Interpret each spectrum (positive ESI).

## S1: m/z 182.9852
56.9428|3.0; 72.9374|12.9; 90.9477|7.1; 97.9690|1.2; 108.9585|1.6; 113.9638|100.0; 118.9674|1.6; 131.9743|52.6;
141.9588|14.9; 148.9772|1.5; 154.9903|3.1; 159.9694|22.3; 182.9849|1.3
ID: Likely inorganic or metal-containing ion. (p = 0.80). Elutes at 5.8 min.

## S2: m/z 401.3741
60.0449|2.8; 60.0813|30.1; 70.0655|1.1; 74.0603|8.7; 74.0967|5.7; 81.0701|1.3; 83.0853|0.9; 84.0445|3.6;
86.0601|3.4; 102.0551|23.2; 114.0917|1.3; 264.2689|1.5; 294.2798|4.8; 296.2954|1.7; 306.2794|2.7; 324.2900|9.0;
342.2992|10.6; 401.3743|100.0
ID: Tentative composition C23H49N2O3+. (p = 0.74). Elutes at 5.7 min.
Annotated peaks: 60.0449: C2H6NO+; 60.0813: C3H10N+; 74.0603: C3H8NO+; 74.0967: C4H12N+; 81.0701: C6H9+; 84.0445: C4H6NO+; 86.0601: C4H8NO+; 102.0551: C4H8NO2+; 114.0917: C6H12NO+; 296.2954: C19H38NO+; 306.2794: C20H36NO+; 324.2900: C20H38NO2+; 342.2992: C20H40NO3+; 401.3743: C23H49N2O3+ (precursor)

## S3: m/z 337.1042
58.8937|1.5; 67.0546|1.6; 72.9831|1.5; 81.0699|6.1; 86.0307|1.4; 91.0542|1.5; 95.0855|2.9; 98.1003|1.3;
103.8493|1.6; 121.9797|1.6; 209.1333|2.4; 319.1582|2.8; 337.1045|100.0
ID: Tentative composition C18H18NaO5+. This scan alone may not settle the call. (p = 0.76). Elutes at 5.8 min.
Annotated peaks: 67.0546: C5H7+; 81.0699: C6H9+; 91.0542: C7H7+; 95.0855: C7H11+; 209.1333: C16H17+; 337.1045: C18H18NaO5+ (precursor)

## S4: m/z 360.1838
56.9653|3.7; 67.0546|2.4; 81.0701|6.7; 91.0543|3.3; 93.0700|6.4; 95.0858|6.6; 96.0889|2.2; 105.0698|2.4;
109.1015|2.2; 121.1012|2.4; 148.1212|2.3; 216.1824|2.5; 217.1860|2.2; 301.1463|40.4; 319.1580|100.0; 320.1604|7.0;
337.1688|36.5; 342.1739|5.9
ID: Fragments with one fitting formula: 95.0858 C7H11+, 93.0700 C7H9+, 81.0701 C6H9+. Elutes at 5.8 min.

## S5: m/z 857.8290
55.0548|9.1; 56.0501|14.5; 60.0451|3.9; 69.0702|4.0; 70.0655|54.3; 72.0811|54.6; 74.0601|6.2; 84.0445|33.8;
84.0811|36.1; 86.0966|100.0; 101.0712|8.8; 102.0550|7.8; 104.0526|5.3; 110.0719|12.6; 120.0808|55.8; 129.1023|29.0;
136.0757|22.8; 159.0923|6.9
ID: Fragments with one fitting formula: 159.0923 C10H11N2+, 136.0757 C8H10NO+, 129.1023 C6H13N2O+, 120.0808 C8H10N+, 102.0550 C4H8NO2+, 101.0712 C4H9N2O+, 86.0966 C5H12N+, 84.0811 C5H10N+, 84.0445 C4H6NO+, 74.0601 C3H8NO+, 72.0811 C4H10N+, 70.0655 C4H8N+, 56.0501 C3H6N+, 55.0548 C4H7+. Elutes at 5.8 min.

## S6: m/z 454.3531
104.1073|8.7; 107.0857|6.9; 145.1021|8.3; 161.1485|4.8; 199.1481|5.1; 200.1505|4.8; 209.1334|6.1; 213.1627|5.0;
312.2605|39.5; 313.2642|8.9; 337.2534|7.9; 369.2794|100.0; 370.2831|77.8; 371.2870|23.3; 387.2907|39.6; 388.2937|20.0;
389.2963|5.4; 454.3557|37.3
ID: C26H48NO5+; most likely C26H44O5 as [M+NH4]+. No structure assigned. Elutes at 5.7 min.

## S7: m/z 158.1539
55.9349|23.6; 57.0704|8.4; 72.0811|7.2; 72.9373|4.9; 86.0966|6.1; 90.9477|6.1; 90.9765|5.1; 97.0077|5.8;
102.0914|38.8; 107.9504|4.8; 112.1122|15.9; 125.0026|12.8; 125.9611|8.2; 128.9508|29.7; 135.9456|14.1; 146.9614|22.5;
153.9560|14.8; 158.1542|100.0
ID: C9H20NO+; most likely C9H19NO as [M+H]+. No structure assigned. Elutes at 5.7 min.

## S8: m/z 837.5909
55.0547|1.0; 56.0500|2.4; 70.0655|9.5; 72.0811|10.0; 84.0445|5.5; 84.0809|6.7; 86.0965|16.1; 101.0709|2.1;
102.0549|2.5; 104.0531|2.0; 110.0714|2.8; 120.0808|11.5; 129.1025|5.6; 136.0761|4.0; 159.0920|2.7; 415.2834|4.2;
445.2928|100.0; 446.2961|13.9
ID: Fragments with one fitting formula: 129.1025 C6H13N2O+, 120.0808 C8H10N+, 86.0965 C5H12N+, 84.0809 C5H10N+, 84.0445 C4H6NO+, 72.0811 C4H10N+, 70.0655 C4H8N+. Elutes at 5.7 min.
